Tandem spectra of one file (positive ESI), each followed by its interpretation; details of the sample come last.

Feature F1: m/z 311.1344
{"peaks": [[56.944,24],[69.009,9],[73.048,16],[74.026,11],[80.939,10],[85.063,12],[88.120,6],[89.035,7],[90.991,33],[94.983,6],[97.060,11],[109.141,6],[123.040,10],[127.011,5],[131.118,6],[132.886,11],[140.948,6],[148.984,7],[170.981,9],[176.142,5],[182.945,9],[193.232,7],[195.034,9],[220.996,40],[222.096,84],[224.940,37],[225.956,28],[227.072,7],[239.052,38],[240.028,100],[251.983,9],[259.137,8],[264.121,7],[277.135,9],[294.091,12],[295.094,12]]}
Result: Reads as siloxane background ion. A better scan would help confirm this. Estimated probability 0.93. RT 11.5 min.

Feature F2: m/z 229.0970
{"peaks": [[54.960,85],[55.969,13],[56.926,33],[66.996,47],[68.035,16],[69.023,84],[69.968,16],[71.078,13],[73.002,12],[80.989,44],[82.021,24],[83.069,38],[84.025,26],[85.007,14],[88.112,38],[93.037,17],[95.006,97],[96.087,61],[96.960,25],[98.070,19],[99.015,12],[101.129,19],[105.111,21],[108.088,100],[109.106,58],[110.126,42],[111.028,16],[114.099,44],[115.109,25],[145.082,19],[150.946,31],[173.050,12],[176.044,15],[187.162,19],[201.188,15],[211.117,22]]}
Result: No annotation. RT 11.5 min.

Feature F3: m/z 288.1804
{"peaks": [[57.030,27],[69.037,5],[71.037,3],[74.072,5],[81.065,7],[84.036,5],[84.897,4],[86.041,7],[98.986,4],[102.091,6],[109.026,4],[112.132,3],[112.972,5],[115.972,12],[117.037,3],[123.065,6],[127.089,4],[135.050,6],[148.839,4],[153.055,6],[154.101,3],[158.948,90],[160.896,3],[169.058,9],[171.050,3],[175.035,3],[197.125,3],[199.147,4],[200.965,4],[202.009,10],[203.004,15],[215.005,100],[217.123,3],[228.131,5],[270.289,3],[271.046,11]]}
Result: Not annotated. RT 11.5 min.

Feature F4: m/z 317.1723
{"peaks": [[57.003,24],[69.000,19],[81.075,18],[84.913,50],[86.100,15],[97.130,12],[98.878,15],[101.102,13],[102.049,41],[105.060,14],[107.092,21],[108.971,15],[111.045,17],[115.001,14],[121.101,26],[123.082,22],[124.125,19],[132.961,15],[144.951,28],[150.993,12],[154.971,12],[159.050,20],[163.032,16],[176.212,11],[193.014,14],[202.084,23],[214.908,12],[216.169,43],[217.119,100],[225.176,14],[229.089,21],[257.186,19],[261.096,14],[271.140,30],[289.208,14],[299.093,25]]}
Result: No annotation. RT 11.5 min.

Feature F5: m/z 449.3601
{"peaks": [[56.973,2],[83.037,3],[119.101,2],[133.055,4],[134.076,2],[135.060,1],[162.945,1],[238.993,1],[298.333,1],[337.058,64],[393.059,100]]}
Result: Best ion formula, uncertain: C26H50NaO4+. This ion alone may not settle the call. Some main peaks are unassigned, so the spectrum may be mixed. RT 11.5 min.

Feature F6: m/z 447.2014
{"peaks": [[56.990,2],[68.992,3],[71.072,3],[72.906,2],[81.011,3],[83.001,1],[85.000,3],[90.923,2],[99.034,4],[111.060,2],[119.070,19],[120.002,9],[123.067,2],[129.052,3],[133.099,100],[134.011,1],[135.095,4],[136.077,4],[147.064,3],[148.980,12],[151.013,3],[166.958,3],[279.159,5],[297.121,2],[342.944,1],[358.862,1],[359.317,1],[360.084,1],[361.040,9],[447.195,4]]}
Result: Best ion formula, uncertain: C24H31O8+. A better scan would help confirm this. Some main peaks are unassigned, so the spectrum may be mixed. RT 11.5 min.

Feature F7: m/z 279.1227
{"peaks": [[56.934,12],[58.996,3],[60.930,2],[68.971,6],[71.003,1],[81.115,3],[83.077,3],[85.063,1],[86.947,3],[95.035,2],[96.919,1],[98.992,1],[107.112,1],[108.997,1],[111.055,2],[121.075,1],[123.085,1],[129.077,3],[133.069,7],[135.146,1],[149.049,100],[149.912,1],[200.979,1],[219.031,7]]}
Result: Ion formula C15H19O5+; adduct and structure open. A better scan would help confirm this. Some main peaks are unassigned, so the spectrum may be mixed. RT 11.5 min.

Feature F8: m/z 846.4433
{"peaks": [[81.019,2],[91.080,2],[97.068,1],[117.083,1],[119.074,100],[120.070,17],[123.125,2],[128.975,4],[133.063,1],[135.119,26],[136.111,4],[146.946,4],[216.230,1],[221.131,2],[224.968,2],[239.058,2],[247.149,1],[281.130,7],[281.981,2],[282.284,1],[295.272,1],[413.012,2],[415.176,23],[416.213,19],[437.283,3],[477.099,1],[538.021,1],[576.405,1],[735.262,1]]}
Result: Best ion formula, uncertain: C48H64NO12+. This ion alone may not settle the call. RT 11.5 min.

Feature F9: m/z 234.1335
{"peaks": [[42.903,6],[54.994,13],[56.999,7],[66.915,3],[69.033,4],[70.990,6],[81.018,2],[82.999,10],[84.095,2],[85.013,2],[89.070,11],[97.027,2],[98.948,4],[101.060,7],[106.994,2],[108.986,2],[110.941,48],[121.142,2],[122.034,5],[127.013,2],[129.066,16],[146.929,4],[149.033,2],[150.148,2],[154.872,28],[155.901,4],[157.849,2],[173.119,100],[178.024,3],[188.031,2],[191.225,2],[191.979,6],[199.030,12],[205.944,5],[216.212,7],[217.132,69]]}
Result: Unassigned. RT 11.5 min.

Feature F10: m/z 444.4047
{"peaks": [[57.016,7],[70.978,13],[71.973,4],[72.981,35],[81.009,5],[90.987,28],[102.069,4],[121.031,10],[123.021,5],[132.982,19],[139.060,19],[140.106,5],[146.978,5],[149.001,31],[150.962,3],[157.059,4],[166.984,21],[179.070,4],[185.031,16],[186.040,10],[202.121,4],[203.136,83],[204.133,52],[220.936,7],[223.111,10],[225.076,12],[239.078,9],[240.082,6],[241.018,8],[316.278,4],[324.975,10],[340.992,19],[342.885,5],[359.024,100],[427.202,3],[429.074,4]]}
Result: Ion formula C26H54NO4+; adduct and structure open. A better scan would help confirm this. Some main peaks are unassigned, so the spectrum may be mixed. RT 11.5 min.

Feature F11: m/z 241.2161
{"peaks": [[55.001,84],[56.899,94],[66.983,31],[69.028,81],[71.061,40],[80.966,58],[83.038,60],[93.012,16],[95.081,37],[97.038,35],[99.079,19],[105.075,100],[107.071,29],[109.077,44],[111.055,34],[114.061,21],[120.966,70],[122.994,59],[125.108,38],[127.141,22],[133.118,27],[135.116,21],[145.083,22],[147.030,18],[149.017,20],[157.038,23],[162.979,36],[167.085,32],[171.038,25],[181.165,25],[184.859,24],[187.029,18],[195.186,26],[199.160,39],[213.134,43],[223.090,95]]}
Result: Best ion formula, uncertain: C15H29O2+. Some main peaks are unassigned, so the spectrum may be mixed. RT 11.5 min.

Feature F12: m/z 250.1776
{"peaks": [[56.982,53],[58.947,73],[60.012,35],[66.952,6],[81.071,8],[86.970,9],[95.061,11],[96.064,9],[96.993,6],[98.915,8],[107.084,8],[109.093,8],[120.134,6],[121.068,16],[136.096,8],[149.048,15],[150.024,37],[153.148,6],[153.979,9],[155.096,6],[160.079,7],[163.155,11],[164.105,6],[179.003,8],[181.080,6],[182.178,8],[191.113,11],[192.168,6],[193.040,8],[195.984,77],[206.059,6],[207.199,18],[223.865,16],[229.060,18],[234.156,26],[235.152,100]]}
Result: Ion formula C13H25NNaO2+; adduct and structure open. This ion alone may not settle the call. Some main peaks are unassigned, so the spectrum may be mixed. RT 11.5 min.

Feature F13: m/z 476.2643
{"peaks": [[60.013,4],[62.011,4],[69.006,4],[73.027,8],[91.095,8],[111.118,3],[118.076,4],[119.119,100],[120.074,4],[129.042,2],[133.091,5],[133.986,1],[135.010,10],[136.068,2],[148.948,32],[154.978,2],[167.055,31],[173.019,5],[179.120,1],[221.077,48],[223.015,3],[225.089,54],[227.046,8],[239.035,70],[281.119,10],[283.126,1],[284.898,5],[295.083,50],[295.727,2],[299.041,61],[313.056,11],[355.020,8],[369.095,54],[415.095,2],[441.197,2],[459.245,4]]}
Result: Reads as siloxane background ion. A better scan would help confirm this. Estimated probability 0.93. RT 11.5 min.

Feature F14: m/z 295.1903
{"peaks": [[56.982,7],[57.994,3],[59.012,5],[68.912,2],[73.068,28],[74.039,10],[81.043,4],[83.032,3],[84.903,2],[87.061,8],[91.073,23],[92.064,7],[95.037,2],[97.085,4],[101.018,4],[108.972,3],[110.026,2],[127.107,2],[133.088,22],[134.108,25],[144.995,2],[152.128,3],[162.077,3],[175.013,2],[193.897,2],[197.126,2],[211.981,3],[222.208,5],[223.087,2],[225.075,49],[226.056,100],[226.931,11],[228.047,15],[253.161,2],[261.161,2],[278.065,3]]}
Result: Best ion formula, uncertain: C17H27O4+. Some main peaks are unassigned, so the spectrum may be mixed. RT 11.5 min.

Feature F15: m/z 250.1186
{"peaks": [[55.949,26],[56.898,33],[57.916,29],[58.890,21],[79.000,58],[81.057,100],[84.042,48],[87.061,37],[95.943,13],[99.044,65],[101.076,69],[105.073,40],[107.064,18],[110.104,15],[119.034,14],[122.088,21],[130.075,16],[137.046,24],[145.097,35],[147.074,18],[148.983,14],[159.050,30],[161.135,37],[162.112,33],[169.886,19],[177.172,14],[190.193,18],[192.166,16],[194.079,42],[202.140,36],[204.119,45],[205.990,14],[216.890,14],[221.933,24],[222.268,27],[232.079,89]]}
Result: Best ion formula, uncertain: C12H16N3O3+. RT 11.5 min.

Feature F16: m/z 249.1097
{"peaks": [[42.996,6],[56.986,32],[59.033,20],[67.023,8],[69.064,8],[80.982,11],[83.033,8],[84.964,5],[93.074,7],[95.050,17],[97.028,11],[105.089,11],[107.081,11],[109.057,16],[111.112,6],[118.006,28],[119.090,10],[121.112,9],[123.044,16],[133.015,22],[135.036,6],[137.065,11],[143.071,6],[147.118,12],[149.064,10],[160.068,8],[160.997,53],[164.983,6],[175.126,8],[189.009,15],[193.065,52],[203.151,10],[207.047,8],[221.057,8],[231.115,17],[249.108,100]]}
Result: Best ion formula, uncertain: C12H18NaO4+. This ion alone may not settle the call. Some main peaks are unassigned, so the spectrum may be mixed. RT 11.5 min.

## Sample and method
Sample origin: Homo sapiens
Instrument: Orbitrap Eclipse
This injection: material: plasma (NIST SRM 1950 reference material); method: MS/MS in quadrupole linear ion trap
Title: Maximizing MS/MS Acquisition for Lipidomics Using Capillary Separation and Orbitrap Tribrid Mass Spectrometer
